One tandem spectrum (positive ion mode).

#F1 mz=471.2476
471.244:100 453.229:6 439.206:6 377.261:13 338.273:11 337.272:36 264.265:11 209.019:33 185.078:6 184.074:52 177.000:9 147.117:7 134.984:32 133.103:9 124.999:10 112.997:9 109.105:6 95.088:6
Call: Not annotated. RT = 394 s

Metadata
Source given for the study: animalia
MS platform: maXis
Preparation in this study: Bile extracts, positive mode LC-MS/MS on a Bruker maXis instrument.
Method: positive mode LC-MS/MS, maXis
Material: bile
Title: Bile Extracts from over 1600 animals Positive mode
